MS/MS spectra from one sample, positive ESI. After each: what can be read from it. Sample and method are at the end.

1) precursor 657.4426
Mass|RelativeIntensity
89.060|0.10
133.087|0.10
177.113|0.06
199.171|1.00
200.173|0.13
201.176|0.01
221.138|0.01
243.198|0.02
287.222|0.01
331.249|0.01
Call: [M+H]+ of C32H64O13, probably CCCCCCCCCC(=O)OCCOCCOCCOCCOCCOCCOCCOCCOCCOCCOCCO. (p = 0.73). It comes off at 233 s.
Possible structures for C32H64O13 [M+H]+ (probability): 0.73 CCCCCCCCCC(=O)OCCOCCOCCOCCOCCOCCOCCOCCOCCOCCOCCO; 0.27 not listed
Peaks: 89.060 C4H9O2+ (*CCOCCO); 133.087 C6H13O3+ (*CCOCCOCCO); 177.113 C8H17O4+ (*CCOCCOCCOCCO); 199.171 C12H23O2+ (*CCOC(=O)CCCCCCCCC)

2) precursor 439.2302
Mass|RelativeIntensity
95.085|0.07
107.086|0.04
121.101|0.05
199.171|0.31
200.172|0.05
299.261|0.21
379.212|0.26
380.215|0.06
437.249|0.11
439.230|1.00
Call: Likely formula C21H36O8 ([M+Na]+, ion C21H36NaO8+). (p = 0.86). It comes off at 240 s.
Possible structures for C21H36O8 [M+Na]+ (probability): 0.16 [(2S,3S,4R)-2,3,4-triacetyloxytridecyl] acetate, CCCCCCCCCC(OC(C)=O)C(OC(C)=O)C(COC(C)=O)OC(C)=O; 0.09 [7-acetyloxy-4,4-bis(3-acetyloxypropyl)heptyl] acetate, CC(=O)OCCCC(CCCOC(C)=O)(CCCOC(C)=O)CCCOC(C)=O; 0.75 not listed
Peaks: 95.085 C7H11+; 107.086 C8H11+; 121.101 C9H13+; 199.171 C12H23O2+; 299.261 C18H35O3+; 379.212 C19H32NaO6+; 439.230 C21H36NaO8+ precursor

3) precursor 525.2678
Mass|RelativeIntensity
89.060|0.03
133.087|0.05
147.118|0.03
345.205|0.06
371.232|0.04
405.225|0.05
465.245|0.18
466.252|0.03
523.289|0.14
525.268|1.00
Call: Neutral losses: C2H4O2 to 465.245, C6H12O6 to 345.205. Low-mass fragments fit 147.118 C11H15+, 133.087 C6H13O3+, 89.060 C4H9O2+. Often a marker: 133.087 (polyethylene glycol unit), 89.060 (polyethylene glycol unit); isomers are possible. It comes off at 246 s.

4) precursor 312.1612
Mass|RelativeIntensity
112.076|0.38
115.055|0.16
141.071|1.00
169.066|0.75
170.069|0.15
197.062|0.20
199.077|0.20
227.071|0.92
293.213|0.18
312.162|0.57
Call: Tentatively Piperettine, O=C(C=CC=CC=Cc1ccc2c(c1)OCO2)N1CCCCC1 (C19H21NO3, [M+H]+). Class: Benzodioxoles. (p = 0.69). It comes off at 249 s.
Possible structures for C19H21NO3 [M+H]+ (probability): 0.69 Piperettine, O=C(C=CC=CC=Cc1ccc2c(c1)OCO2)N1CCCCC1; 0.31 not listed
Peaks: 112.076 C6H10NO+; 115.055 C9H7+; 141.071 C11H9+; 169.066 C12H9O+; 199.077 C13H11O2+; 227.071 C14H11O3+; 312.162 C19H22NO3+ precursor

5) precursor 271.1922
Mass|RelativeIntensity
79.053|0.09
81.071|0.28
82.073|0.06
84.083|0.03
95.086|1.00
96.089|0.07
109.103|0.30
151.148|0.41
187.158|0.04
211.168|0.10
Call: Tentative composition C15H27O4+. This scan alone may not settle the call. (p = 0.86). It comes off at 249 s.
Peaks: 81.071 C6H9+; 95.086 C7H11+; 151.148 C11H19+

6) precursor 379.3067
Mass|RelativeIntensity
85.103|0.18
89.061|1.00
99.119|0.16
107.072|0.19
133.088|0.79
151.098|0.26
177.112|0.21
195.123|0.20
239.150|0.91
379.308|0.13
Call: Likely formula C20H42O6 ([M+H]+, ion C20H43O6+). This scan alone may not settle the call. (p = 0.75). It comes off at 252 s.
Possible structures for C20H42O6 [M+H]+ (probability): 0.25 2-[2-[2-[2-(2-decoxyethoxy)ethoxy]ethoxy]ethoxy]ethanol, CCCCCCCCCCOCCOCCOCCOCCOCCO; 0.07 CC(C)CCCCCCCOCCOCCOCCOCCOCCO; 0.05 CCCCCCC(C)CCOCCOCCOCCOCCOCCO; 0.03 CCCCCCCCC(C)OCCOCCOCCOCCOCCO; 0.60 not listed
Peaks: 89.061 C4H9O2+; 107.072 C4H11O3+; 151.098 C6H15O4+; 177.112 C8H17O4+; 195.123 C8H19O5+; 239.150 C10H23O6+; 379.308 C20H43O6+ precursor

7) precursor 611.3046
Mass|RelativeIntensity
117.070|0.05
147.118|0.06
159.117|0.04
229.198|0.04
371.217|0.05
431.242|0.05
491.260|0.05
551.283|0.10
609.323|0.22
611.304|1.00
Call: Neutral losses: C2H4O2 to 551.283, C6H12O6 to 431.242. Low-mass fragments fit 159.117 C12H15+, 147.118 C11H15+, 117.070 C9H9+. It comes off at 252 s.

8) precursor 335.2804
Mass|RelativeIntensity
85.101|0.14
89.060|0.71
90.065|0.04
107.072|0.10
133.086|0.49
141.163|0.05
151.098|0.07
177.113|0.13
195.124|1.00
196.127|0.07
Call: [M+H]+ of C18H38O5; a weak lead is 2-[2-[2-(2-decoxyethoxy)ethoxy]ethoxy]ethanol, CCCCCCCCCCOCCOCCOCCOCCO or something close to it. (p = 0.56). It comes off at 253 s.
Possible structures for C18H38O5 [M+H]+ (probability): 0.56 2-[2-[2-(2-decoxyethoxy)ethoxy]ethoxy]ethanol, CCCCCCCCCCOCCOCCOCCOCCO; 0.06 2-[2-[2-[2-(3-methylnonoxy)ethoxy]ethoxy]ethoxy]ethanol, CCCCCCC(C)CCOCCOCCOCCOCCO; 0.03 2-[2-[2-[2-(2-methylnonoxy)ethoxy]ethoxy]ethoxy]ethanol, CCCCCCCC(C)COCCOCCOCCOCCO; 0.35 not listed
Peaks: 85.101 C6H13+; 107.072 C4H11O3+; 141.163 C10H21+; 151.098 C6H15O4+; 195.124 C8H19O5+

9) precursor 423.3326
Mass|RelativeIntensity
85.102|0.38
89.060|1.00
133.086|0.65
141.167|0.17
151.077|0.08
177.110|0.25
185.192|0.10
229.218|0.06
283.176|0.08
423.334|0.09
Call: [M+H]+ of C22H46O7; a weak lead is CCCCCCCCCCOCCOCCOCCOCCOCCOCCO or something close to it. Class: Organooxygen compounds. (p = 0.60). It comes off at 253 s.
Possible structures for C22H46O7 [M+H]+ (probability): 0.60 CCCCCCCCCCOCCOCCOCCOCCOCCOCCO; 0.05 CCCCCC(CCC)COCCOCCOCCOCCOCCOCCO; 0.35 not listed
Peaks: 85.102 C6H13+; 89.060 C4H9O2+; 133.086 C6H13O3+; 151.077 C9H11O2+; 185.192 C12H25O+; 229.218 C14H29O2+; 283.176 C12H27O7+; 423.334 C22H47O7+ precursor

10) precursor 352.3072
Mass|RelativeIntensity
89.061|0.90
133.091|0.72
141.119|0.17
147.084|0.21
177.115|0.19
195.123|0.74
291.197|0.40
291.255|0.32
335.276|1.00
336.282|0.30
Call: Tentative composition C18H42NO5+. It comes off at 258 s.

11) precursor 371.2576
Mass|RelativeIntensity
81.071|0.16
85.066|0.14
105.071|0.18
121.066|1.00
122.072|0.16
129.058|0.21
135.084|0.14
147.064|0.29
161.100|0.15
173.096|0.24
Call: Tentative composition C24H35O3+. (p = 0.55). It comes off at 259 s.
Peaks: 81.071 C6H9+; 85.066 C5H9O+; 105.071 C8H9+; 121.066 C8H9O+; 122.072 C8H10O+•; 173.096 C12H13O+

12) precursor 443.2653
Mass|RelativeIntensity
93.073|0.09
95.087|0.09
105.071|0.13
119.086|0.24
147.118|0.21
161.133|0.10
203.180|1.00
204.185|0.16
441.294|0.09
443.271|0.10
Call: Tentative composition C23H39O8+. (p = 0.56). It comes off at 260 s.
Possible structures for C23H38O8 [M+H]+ (probability): 0.11 Cochliobolin E, CC(=O)OCC1C2C(COC3OC(CO)C(O)C(O)C3O)=C(C)C1(C)CCC2C(C)C; 0.89 not listed
Peaks: 105.071 C8H9+; 119.086 C9H11+; 147.118 C11H15+; 161.133 C12H17+; 203.180 C15H23+; 443.271 C23H39O8+ precursor

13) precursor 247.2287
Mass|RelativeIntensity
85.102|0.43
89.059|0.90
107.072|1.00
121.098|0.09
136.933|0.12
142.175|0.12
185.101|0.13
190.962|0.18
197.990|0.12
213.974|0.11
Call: Tentative composition C14H31O3+. This scan alone may not settle the call. Some main peaks are unassigned, so the spectrum may be mixed. It comes off at 262 s.

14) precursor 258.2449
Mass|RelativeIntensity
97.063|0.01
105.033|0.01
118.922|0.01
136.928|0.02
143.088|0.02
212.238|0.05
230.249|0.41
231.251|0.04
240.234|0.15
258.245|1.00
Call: Tentative composition C15H32NO2+. This scan alone may not settle the call. (p = 0.75). It comes off at 264 s.
Peaks: 212.238 C14H30N+; 230.249 C14H32NO+; 240.234 C15H30NO+; 258.245 C15H32NO2+ precursor

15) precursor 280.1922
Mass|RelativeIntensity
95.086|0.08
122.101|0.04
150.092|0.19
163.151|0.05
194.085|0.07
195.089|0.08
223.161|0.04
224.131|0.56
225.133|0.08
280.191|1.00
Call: Likely formula C16H25NO3 ([M+H]+, ion C16H26NO3+). This scan alone may not settle the call. (p = 0.91). It comes off at 266 s.
Possible structures for C16H25NO3 [M+H]+ (probability): 0.39 Axomadol, COc1cccc(C2(O)CC(O)CCC2CN(C)C)c1; 0.61 not listed
Peaks: 95.086 C7H11+; 150.092 C9H12NO+; 195.089 C10H13NO3+•; 224.131 C12H18NO3+; 280.191 C16H26NO3+ precursor

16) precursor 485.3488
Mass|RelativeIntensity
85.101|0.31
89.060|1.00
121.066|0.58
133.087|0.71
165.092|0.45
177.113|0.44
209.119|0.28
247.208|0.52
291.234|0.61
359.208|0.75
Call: [M+H]+ of C27H48O7; a weak lead is CCCCCCCCCc1ccc(OCCOCCOCCOCCOCCOCCO)cc1 or something close to it. Class: Benzene and substituted derivatives. (p = 0.51). It comes off at 288 s.
Possible structures for C27H48O7 [M+H]+ (probability): 0.12 CCCCCCCCCc1ccc(OCCOCCOCCOCCOCCOCCO)cc1; 0.12 CCCCCCC(C)(C)c1ccc(OCCOCCOCCOCCOCCOCCO)cc1; 0.76 not listed
Peaks: 85.101 C6H13+; 121.066 C8H9O+; 165.092 C10H13O2+; 209.119 C12H17O3+; 247.208 C17H27O+; 291.234 C19H31O2+; 359.208 C18H31O7+

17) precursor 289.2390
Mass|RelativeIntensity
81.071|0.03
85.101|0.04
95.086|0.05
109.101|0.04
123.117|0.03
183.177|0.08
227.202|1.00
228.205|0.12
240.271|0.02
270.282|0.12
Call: Likely Diethylene glycol monolaurate, CCCCCCCCCCCC(=O)OCCOCCO or a close isomer (C16H32O4, [M+H]+). (p = 0.74). It comes off at 290 s.
Possible structures for C16H32O4 [M+H]+ (probability): 0.74 Diethylene glycol monolaurate, CCCCCCCCCCCC(=O)OCCOCCO; 0.26 not listed
Peaks: 85.101 C6H13+; 95.086 C7H11+; 109.101 C8H13+; 227.202 C14H27O2+

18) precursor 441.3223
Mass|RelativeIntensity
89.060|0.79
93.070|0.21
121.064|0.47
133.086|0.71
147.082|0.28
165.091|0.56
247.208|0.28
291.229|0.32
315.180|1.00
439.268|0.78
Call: [M+H]+ of C25H44O6; a weak lead is CCCCCCC(C)(C)c1ccc(OCCOCCOCCOCCOCCO)cc1 or something close to it. (p = 0.51). It comes off at 291 s.
Possible structures for C25H44O6 [M+H]+ (probability): 0.21 CCCCCCC(C)(C)c1ccc(OCCOCCOCCOCCOCCO)cc1; 0.12 CCCCCCCCCc1ccc(OCCOCCOCCOCCOCCO)cc1; 0.67 not listed
Peaks: 93.070 C7H9+; 121.064 C8H9O+; 147.082 C10H11O+; 165.091 C10H13O2+; 247.208 C17H27O+; 315.180 C16H27O6+

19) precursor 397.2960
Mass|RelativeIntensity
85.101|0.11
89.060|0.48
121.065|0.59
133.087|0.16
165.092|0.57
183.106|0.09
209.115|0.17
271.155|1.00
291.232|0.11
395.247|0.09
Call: [M+H]+ of C23H40O5; a weak lead is nonoxynol 4, CCCCCCCCCc1ccc(OCCOCCOCCOCCO)cc1 or something close to it. (p = 0.51). It comes off at 293 s.
Possible structures for C23H40O5 [M+H]+ (probability): 0.25 CCCCCCC(C)(C)c1ccc(OCCOCCOCCOCCO)cc1; 0.19 nonoxynol 4, CCCCCCCCCc1ccc(OCCOCCOCCOCCO)cc1; 0.56 not listed
Peaks: 85.101 C6H13+; 121.065 C8H9O+; 165.092 C10H13O2+; 271.155 C14H23O5+; 291.232 C19H31O2+

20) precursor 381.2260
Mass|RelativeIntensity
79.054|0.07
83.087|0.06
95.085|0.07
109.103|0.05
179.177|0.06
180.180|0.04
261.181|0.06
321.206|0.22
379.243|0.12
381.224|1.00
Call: Tentative composition C19H34NaO6+. (p = 0.78). It comes off at 294 s.
Peaks: 79.054 C6H7+; 83.087 C6H11+; 95.085 C7H11+; 109.103 C8H13+; 321.206 C17H30NaO4+; 381.224 C19H34NaO6+ precursor

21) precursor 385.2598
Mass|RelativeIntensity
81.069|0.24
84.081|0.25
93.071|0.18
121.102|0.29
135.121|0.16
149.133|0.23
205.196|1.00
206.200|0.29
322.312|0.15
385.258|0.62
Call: Neutral losses: C6H12O6 to 205.196. Low-mass fragments fit 149.133 C11H17+, 121.102 C9H13+, 93.071 C7H9+, 84.081 C5H10N+. Often a marker: 84.081 (lysine or pipecolate immonium); isomers are possible. It comes off at 295 s.

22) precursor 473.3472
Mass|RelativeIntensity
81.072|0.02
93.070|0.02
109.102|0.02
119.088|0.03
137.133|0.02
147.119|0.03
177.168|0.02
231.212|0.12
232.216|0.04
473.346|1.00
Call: Likely formula C24H50O7 ([M+Na]+, ion C24H50NaO7+). Another ion of the same compound would help confirm this. (p = 0.77). It comes off at 296 s.
Peaks: 93.070 C7H9+; 109.102 C8H13+; 137.133 C10H17+; 147.119 C11H15+; 231.212 C17H27+; 473.346 C24H50NaO7+ precursor

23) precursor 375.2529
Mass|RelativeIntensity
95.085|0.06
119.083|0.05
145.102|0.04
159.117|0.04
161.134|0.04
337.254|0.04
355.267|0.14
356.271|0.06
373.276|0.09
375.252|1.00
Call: Composition C23H35O4+; not identified further. It comes off at 298 s.

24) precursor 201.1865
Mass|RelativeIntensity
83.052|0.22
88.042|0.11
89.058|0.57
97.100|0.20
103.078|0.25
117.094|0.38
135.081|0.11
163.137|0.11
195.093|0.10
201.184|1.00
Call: Composition C12H25O2+; not identified further. This scan alone may not settle the call. Some main peaks are unassigned, so the spectrum may be mixed. It comes off at 299 s.

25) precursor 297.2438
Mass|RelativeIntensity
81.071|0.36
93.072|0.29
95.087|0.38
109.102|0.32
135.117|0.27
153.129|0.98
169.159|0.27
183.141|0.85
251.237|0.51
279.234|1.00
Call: Likely formula C18H32O3 ([M+H]+, ion C18H33O3+). (p = 0.79). It comes off at 299 s.
Peaks: 81.071 C6H9+; 95.087 C7H11+; 109.102 C8H13+; 135.117 C10H15+; 153.129 C10H17O+; 169.159 C11H21O+; 251.237 C17H31O+; 279.234 C18H31O2+

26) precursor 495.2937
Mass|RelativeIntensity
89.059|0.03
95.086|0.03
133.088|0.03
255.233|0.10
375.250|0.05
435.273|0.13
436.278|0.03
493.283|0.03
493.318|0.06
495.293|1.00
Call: Tentative composition C25H44NaO8+. (p = 0.56). It comes off at 300 s.
Peaks: 89.059 C4H9O2+; 95.086 C7H11+; 133.088 C6H13O3+; 255.233 C16H31O2+; 375.250 C21H36NaO4+; 435.273 C23H40NaO6+; 495.293 C25H44NaO8+ precursor

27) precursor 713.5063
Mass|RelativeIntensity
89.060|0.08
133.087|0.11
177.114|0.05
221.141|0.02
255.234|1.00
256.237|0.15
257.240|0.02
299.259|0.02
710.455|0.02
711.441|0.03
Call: [M+H]+ of C36H72O13; a weak lead is CCCCCCCCCCCCCC(=O)OCCOCCOCCOCCOCCOCCOCCOCCOCCOCCOCCO or something close to it. (p = 0.61). It comes off at 309 s.
Possible structures for C36H72O13 [M+H]+ (probability): 0.61 CCCCCCCCCCCCCC(=O)OCCOCCOCCOCCOCCOCCOCCOCCOCCOCCOCCO; 0.39 not listed
Peaks: 89.060 C4H9O2+; 133.087 C6H13O3+; 177.114 C8H17O4+; 255.234 C16H31O2+

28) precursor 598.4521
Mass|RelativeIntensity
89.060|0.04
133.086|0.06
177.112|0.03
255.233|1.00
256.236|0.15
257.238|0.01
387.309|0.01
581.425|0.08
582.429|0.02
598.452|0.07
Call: Likely CCCCCCCCCCCCCC(=O)OCCOCCOCCOCCOCCOCCOCCOCCO or a close isomer (C30H60O10, [M+NH4]+). Class: Fatty Acyls. (p = 0.74). It comes off at 313 s.
Possible structures for C30H60O10 [M+NH4]+ (probability): 0.74 CCCCCCCCCCCCCC(=O)OCCOCCOCCOCCOCCOCCOCCOCCO; 0.26 not listed
Peaks: 89.060 C4H9O2+; 133.086 C6H13O3+; 255.233 C16H31O2+; 581.425 C30H61O10+; 598.452 C30H64NO10+ precursor

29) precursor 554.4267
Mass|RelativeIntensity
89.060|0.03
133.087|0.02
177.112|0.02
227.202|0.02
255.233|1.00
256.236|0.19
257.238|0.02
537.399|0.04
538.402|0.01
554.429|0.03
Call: Likely CCCCCCCCCCCCCC(=O)OCCOCCOCCOCCOCCOCCOCCO or a close isomer (C28H56O9, [M+NH4]+). Class: Fatty Acyls. (p = 0.74). It comes off at 318 s.
Possible structures for C28H56O9 [M+NH4]+ (probability): 0.74 CCCCCCCCCCCCCC(=O)OCCOCCOCCOCCOCCOCCOCCO; 0.26 not listed
Peaks: 255.233 C16H31O2+; 537.399 C28H57O9+; 554.429 C28H60NO9+ precursor

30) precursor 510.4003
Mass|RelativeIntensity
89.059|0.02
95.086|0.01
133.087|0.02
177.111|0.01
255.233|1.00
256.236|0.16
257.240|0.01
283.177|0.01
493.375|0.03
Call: [M+NH4]+ of C26H52O8; a weak lead is CCCCCCCCCCCCCC(=O)OCCOCCOCCOCCOCCOCCO or something close to it. Class: Fatty Acyls. (p = 0.59). It comes off at 319 s.
Possible structures for C26H52O8 [M+NH4]+ (probability): 0.59 CCCCCCCCCCCCCC(=O)OCCOCCOCCOCCOCCOCCO; 0.41 not listed
Peaks: 255.233 C16H31O2+

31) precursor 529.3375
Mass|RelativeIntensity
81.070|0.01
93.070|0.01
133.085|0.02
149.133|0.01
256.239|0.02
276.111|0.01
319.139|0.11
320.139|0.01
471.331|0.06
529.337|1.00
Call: Likely formula C26H50O9 ([M+Na]+, ion C26H50NaO9+). This scan alone may not settle the call. (p = 0.87). It comes off at 320 s.
Possible structures for C26H50O9 [M+Na]+ (probability): 0.17 CCCCCCCCCCCCCC(=O)OCCOCCOCCOCCOCCOCC(=O)O (in silico); 0.83 not listed
Peaks: 81.070 C6H9+; 93.070 C7H9+; 133.085 C6H13O3+; 149.133 C11H17+; 529.337 C26H50NaO9+ precursor

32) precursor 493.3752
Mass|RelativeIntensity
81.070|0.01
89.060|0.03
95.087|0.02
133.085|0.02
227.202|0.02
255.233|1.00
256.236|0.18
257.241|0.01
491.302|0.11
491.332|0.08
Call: [M+H]+ of C26H52O8; a weak lead is CCCCCCCCCCCCCC(=O)OCCOCCOCCOCCOCCOCCO or something close to it. (p = 0.67). It comes off at 321 s.
Possible structures for C26H52O8 [M+H]+ (probability): 0.67 CCCCCCCCCCCCCC(=O)OCCOCCOCCOCCOCCOCCO; 0.33 not listed
Peaks: 255.233 C16H31O2+

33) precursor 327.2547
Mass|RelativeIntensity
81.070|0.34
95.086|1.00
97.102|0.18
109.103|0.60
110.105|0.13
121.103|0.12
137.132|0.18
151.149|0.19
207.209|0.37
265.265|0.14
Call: Likely formula C19H34O4 ([M+H]+, ion C19H35O4+). (p = 0.71). It comes off at 324 s.
Peaks: 81.070 C6H9+; 95.086 C7H11+; 97.102 C7H13+; 109.103 C8H13+; 121.103 C9H13+; 137.132 C10H17+; 151.149 C11H19+

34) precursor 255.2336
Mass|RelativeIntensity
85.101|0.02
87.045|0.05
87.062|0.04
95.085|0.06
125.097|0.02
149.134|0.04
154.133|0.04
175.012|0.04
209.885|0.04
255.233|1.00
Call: Likely formula C16H30O2 ([M+H]+, ion C16H31O2+). It comes off at 328 s.

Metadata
Organism: Homo sapiens
Instrument: maXis
This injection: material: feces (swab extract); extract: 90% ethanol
Title: AMG 500 09202016
Repository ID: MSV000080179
